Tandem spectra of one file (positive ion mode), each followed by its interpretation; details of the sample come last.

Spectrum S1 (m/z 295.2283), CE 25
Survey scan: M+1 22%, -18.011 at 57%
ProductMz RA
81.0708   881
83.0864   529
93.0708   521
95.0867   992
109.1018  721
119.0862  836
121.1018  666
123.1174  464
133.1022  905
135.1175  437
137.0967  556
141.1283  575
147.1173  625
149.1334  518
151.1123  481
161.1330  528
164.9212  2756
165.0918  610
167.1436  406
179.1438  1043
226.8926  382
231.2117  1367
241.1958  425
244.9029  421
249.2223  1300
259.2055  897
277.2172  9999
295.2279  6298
The ion is C18H31O3+. It comes off at 4.8 min.

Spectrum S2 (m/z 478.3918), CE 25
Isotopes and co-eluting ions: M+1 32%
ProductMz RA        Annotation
88.1130   9999      C5H14N+
89.1315   817
112.6718  868
140.6358  923
193.8327  791
The ion is C29H52NO4+. Likely class: Steroids and steroid derivatives. A better scan would help confirm this. It comes off at 4.9 min.

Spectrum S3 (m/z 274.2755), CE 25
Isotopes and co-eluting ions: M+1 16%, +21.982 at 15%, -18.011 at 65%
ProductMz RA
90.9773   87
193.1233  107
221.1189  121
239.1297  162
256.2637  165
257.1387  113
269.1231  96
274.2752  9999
Ion formula probably C16H36NO2+. A better scan would help confirm this. It comes off at 4.9 min.

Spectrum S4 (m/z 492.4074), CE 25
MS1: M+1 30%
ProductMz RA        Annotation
102.1287  9999      C6H16N+
144.8791  1468
228.8556  1587
286.1433  1183
291.7652  1131
451.1685  2120
469.1768  1490
Ion formula probably C30H54NO4+. It comes off at 4.9 min.

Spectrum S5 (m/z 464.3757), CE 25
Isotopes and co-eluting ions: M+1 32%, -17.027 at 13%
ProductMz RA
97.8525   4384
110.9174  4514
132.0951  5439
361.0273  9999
Ion formula probably C28H50NO4+. Much of the strong signal is not assigned to this ion. It comes off at 4.9 min.

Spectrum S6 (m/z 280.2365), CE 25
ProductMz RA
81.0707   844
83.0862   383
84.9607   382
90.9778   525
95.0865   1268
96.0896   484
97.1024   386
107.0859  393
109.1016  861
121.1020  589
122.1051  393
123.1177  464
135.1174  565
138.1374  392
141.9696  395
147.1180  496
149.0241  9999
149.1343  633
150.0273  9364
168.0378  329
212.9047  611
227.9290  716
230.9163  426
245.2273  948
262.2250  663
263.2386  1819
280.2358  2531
The ion is C18H31O2+. What was isolated is the M+1 isotope of that ion. The spectrum may be mixed. It comes off at 4.9 min.

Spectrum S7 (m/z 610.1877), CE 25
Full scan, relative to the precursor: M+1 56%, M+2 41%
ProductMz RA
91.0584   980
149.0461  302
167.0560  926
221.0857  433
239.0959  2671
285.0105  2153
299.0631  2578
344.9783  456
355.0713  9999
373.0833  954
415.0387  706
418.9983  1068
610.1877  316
Reads as siloxane background ion. It comes off at 4.9 min.

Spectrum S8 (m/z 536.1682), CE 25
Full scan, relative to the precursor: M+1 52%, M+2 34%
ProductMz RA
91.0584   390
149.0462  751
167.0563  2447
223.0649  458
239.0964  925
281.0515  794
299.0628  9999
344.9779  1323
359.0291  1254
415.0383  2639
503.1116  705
Reads as siloxane background ion. It comes off at 4.9 min.

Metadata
Species: Mus musculus
Acquired on: Thermo Q Exactive Plus Orbitrap
Sample metadata: treatment: high-fat diet; method: positive mode, reversed phase C18; genotype: wild type; time: 16 weeks; material: liver; chromatography: Reversed phase; ACQUITY UPLC CSH C18 (100 x 2.1mm,1.7um)
Study: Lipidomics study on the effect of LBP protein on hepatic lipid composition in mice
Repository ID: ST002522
